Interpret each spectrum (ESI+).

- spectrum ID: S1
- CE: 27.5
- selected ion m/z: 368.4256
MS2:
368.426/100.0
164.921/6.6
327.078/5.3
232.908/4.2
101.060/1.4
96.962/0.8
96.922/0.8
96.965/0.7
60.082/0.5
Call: Tentative composition C25H54N+. tR 7.4 min.

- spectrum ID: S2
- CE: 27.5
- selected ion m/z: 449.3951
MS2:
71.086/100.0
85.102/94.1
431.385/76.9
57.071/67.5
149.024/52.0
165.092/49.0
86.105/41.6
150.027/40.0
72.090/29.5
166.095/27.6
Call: Neutral losses: H2O to 431.385. By mass alone: 85.102 C6H13+, 71.086 C5H11+. No confident formula. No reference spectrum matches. The spectrum may be mixed. tR 7.6 min.

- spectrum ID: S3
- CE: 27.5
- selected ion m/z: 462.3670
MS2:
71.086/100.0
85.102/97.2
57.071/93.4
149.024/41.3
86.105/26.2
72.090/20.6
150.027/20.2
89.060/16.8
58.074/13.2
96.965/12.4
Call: Tentative composition C29H49O4+. What was isolated is the M+1 isotope of that ion. (p = 0.71). tR 8.0 min.

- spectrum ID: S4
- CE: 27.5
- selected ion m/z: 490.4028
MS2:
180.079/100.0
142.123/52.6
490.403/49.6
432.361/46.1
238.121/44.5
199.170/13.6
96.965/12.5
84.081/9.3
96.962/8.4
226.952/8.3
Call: Tentative composition C27H54NO6+. What was isolated is the M+2 isotope of that ion. (p = 0.57). tR 8.0 min.

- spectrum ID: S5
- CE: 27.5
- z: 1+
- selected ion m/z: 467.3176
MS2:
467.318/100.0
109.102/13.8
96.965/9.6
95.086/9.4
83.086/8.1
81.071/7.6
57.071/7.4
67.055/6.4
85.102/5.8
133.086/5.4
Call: By mass alone: 133.086 C6H13O3+, 109.102 C8H13+, 95.086 C7H11+, 85.102 C6H13+, 83.086 C6H11+, 81.071 C6H9+, 67.055 C5H7+, 57.071 C4H9+. Commonly read as 133.086 (polyethylene glycol unit), though other structures fit. No confident formula. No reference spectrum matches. tR 8.2 min.

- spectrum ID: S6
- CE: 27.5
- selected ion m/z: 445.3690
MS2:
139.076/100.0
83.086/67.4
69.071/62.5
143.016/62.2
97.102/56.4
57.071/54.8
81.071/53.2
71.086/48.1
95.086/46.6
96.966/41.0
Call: Tentative composition C29H49O3+. (p = 0.66). tR 8.5 min.
Possible structures for C29H48O3 [M+H]+ (probability): CCCCCCCCCCCCCCCCCCC=CC(=O)c1ccc(OC)c(OC)c1 (in silico): 13%; other: 87%

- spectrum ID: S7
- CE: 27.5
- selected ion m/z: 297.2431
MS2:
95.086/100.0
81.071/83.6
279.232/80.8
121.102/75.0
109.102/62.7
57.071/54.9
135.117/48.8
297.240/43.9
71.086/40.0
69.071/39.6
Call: Neutral losses: H2O to 279.232. Tentatively the lipid FA 18:2;O (C18H32O3, [M+H]+). (p = 0.53). tR 8.7 min.

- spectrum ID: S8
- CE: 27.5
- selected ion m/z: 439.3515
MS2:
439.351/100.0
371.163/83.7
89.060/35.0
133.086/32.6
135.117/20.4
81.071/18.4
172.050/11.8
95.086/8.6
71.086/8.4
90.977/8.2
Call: By mass alone: 133.086 C6H13O3+, 95.086 C7H11+, 89.060 C4H9O2+, 81.071 C6H9+, 71.086 C5H11+. Commonly read as 133.086 (polyethylene glycol unit), 89.060 (polyethylene glycol unit), though other structures fit. No confident formula. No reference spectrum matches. The spectrum may be mixed. tR 8.9 min.

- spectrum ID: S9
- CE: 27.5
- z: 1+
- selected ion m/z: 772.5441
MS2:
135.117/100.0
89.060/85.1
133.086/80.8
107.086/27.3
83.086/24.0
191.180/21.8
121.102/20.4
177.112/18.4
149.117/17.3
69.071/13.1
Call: Tentative composition C38H78NO14+. This spectrum alone may not be enough to confirm it. (p = 0.79). tR 8.9 min.

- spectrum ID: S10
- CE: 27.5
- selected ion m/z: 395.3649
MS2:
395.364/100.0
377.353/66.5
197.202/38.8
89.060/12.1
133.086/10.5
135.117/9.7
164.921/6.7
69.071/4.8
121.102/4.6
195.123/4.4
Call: Tentative composition C24H47N2O2+. (p = 0.78). tR 9.0 min.
Possible structures for C24H46N2O2 [M+H]+ (probability): 1,14-diazacyclohexacosane-2,15-dione, O=C1CCCCCCCCCCCNC(=O)CCCCCCCCCCCN1: 35%; other: 65%

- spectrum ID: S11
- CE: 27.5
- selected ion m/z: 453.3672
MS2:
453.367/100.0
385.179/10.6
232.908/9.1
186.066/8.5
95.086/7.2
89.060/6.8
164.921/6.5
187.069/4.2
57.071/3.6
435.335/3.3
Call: By mass alone: 95.086 C7H11+, 89.060 C4H9O2+, 57.071 C4H9+. Commonly read as 89.060 (polyethylene glycol unit), though other structures fit. No confident formula. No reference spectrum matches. tR 9.5 min.

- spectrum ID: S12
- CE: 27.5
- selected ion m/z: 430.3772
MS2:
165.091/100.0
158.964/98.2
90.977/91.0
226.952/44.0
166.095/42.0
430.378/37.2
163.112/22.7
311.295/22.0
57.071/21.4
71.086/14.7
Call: Tentative composition C29H49O2+. What was isolated is the M+1 isotope of that ion. tR 10.3 min.

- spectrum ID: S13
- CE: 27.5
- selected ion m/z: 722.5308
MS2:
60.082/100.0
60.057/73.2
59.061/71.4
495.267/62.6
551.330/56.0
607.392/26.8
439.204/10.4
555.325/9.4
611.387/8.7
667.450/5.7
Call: By mass alone: 60.082 C3H10N+, 59.061 C2H7N2+. No confident formula. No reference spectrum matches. tR 10.6 min.

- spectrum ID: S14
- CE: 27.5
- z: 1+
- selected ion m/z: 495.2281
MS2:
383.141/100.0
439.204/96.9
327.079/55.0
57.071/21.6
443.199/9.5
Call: By mass alone: 57.071 C4H9+. Tentative formulas, best first: C31H31N2O4+ 0.38; C23H41ClO7P+ 0.29. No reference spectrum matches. tR 10.6 min.

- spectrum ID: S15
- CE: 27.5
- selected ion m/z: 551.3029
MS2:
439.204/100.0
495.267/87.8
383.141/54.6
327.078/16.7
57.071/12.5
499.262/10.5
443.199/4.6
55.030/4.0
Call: By mass alone: 57.071 C4H9+. Tentative formulas, best first: C34H39N4O3+ 0.22. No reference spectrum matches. tR 10.7 min.

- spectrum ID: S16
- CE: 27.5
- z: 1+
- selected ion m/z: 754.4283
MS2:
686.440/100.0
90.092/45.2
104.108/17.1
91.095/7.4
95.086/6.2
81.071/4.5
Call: By mass alone: 104.108 C5H14NO+, 95.086 C7H11+, 90.092 C4H12NO+. Commonly read as 104.108 (choline), though other structures fit. Tentative formulas, best first: C41H60N3O10+ 0.20. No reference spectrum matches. tR 10.7 min.

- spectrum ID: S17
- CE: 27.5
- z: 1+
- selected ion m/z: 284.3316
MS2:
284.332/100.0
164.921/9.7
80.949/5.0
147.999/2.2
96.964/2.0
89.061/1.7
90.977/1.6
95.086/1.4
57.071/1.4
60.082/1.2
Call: Tentative composition C19H42N+. This spectrum alone may not be enough to confirm it. tR 10.9 min.

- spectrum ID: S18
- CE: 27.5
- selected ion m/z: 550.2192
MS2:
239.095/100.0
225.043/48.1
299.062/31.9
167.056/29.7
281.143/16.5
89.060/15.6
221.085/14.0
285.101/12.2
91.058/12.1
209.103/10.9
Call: By mass alone: 89.060 C4H9O2+. Commonly read as 89.060 (polyethylene glycol unit), though other structures fit. No confident formula. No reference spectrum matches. tR 11.0 min.

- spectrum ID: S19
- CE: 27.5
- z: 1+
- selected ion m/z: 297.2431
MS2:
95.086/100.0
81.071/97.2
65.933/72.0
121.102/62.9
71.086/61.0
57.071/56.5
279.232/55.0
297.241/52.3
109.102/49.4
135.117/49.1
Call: Neutral losses: H2O to 279.232. By mass alone: 109.102 C8H13+, 95.086 C7H11+, 81.071 C6H9+, 71.086 C5H11+. No confident formula. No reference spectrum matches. tR 11.1 min.

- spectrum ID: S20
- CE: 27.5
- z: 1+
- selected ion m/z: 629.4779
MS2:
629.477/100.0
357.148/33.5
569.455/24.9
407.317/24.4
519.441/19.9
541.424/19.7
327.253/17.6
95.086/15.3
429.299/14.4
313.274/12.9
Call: By mass alone: 95.086 C7H11+. No confident formula. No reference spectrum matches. tR 11.3 min.

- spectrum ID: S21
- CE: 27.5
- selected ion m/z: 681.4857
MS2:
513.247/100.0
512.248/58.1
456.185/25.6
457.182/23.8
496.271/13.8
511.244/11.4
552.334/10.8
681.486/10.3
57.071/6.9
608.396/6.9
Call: Ion formula C41H70KO5+; adduct and structure open. Another ion of the same compound would help confirm this. Some main peaks are unassigned, so the spectrum may be mixed. tR 12.0 min.

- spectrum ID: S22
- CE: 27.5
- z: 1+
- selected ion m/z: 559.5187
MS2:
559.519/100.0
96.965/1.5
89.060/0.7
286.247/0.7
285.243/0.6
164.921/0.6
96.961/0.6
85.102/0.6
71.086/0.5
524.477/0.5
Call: Reads as inorganic or metal-containing ion. A better scan would help confirm this. (p = 0.78). tR 12.0 min.

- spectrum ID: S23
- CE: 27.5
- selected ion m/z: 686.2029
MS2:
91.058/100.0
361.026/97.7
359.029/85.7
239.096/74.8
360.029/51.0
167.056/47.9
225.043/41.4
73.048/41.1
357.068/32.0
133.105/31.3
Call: No confident formula. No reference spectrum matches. tR 12.1 min.

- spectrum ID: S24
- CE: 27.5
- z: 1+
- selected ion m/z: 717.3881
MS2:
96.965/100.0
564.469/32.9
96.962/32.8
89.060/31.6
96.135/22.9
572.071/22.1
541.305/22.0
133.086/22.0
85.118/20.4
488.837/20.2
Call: By mass alone: 133.086 C6H13O3+, 89.060 C4H9O2+. Commonly read as 133.086 (polyethylene glycol unit), 89.060 (polyethylene glycol unit), though other structures fit. No confident formula. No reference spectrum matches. tR 12.2 min.

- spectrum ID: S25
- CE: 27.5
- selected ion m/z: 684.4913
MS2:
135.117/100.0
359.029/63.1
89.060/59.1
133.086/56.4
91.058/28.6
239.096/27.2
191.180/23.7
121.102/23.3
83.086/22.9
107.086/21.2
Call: Tentative composition C34H70NO12+. This spectrum alone may not be enough to confirm it. (p = 0.71) The spectrum may be mixed. tR 12.7 min.

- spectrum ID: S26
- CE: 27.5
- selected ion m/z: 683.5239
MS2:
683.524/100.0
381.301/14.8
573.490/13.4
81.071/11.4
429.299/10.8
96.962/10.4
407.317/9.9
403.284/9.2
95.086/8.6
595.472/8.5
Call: C41H72NaO6+; most likely C41H72O6 as [M+Na]+. No structure assigned. Class: Glycerolipids. (p = 0.87). tR 12.7 min.

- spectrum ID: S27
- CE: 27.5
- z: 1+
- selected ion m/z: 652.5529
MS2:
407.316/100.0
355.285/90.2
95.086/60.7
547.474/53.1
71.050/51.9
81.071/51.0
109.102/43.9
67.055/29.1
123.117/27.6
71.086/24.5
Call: Tentative composition C39H74NO6+. tR 12.7 min.

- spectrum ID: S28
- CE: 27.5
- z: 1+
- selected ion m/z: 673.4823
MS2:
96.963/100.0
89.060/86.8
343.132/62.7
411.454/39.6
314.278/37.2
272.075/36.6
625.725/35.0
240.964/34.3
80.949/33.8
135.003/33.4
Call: Ion formula C39H70KO6+; adduct and structure open. Another ion of the same compound would help confirm this. Some main peaks are unassigned, so the spectrum may be mixed. tR 12.8 min.

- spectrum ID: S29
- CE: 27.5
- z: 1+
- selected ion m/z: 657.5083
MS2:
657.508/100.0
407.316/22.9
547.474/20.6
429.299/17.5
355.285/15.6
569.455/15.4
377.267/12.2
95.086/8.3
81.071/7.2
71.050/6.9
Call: Tentative composition C39H70NaO6+. tR 12.8 min.

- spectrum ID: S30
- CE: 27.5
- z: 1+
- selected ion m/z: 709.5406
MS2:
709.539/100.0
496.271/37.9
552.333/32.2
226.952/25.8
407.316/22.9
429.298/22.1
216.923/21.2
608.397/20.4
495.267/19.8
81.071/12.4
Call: Tentative composition C43H74NaO6+. Another ion of the same compound would help confirm this. Some main peaks are unassigned, so the spectrum may be mixed. tR 13.0 min.

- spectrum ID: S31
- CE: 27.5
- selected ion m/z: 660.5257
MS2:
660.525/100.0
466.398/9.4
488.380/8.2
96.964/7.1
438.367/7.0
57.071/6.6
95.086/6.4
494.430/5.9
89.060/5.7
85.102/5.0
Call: Tentative composition C39H72NaO6+. What was isolated is the M+1 isotope of that ion. (p = 0.86). tR 13.5 min.

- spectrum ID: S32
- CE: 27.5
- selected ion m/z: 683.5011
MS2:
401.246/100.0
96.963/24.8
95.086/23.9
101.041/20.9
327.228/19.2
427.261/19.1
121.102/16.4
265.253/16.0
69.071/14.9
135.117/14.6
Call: By mass alone: 95.086 C7H11+, 69.071 C5H9+. No confident formula. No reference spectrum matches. tR 13.5 min.

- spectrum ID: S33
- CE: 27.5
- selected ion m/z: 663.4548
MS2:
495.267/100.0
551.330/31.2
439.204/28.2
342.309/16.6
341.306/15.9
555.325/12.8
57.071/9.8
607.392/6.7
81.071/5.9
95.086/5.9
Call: [M+H]+ of C42H63O4P; best candidate, uncertain: Tris(2,4-di-tert-butylphenyl)phosphate, CC(C)(C)c1ccc(OP(=O)(Oc2ccc(C(C)(C)C)cc2C(C)(C)C)Oc2ccc(C(C)(C)C)cc2C(C)(C)C)c(C(C)(C)C)c1. (p = 0.55) The spectrum may be mixed. tR 13.5 min.
Possible structures for C42H63O4P [M+H]+ (probability): Tris(2,4-di-tert-butylphenyl)phosphate, CC(C)(C)c1ccc(OP(=O)(Oc2ccc(C(C)(C)C)cc2C(C)(C)C)Oc2ccc(C(C)(C)C)cc2C(C)(C)C)c(C(C)(C)C)c1: 55%; tris(3,5-ditert-butylphenyl) phosphate, CC(C)(C)c1cc(OP(=O)(Oc2cc(C(C)(C)C)cc(C(C)(C)C)c2)Oc2cc(C(C)(C)C)cc(C(C)(C)C)c2)cc(C(C)(C)C)c1: 10%; tris(3,4-ditert-butylphenyl) phosphate, CC(C)(C)c1ccc(OP(=O)(Oc2ccc(C(C)(C)C)c(C(C)(C)C)c2)Oc2ccc(C(C)(C)C)c(C(C)(C)C)c2)cc1C(C)(C)C: 5%; tris(2,5-ditert-butylphenyl) phosphate, CC(C)(C)c1ccc(C(C)(C)C)c(OP(=O)(Oc2cc(C(C)(C)C)ccc2C(C)(C)C)Oc2cc(C(C)(C)C)ccc2C(C)(C)C)c1: 5%; other: 25%

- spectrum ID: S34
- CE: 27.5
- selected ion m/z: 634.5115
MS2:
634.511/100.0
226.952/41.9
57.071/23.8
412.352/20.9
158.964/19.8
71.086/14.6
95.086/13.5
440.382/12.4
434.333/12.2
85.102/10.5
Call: Ion formula C37H70NaO6+; adduct and structure open. What was isolated is the M+1 isotope of that ion. The spectrum may be mixed. tR 13.6 min.

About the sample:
Organism or sample type: Homo sapiens
Instrument: Thermo Q Exactive Orbitrap
Study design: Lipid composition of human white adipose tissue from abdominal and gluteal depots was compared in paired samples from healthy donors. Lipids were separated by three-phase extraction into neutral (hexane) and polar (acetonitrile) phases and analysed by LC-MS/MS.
Clinical group: healthy
Extract: hexane phase (neutral lipids)
Material: adipose tissue
Sample metadata: extraction phase: HEX; chromatography: Reversed phase; Thermo Accucore C18 (150 x 2.1mm,2.6um)
Title: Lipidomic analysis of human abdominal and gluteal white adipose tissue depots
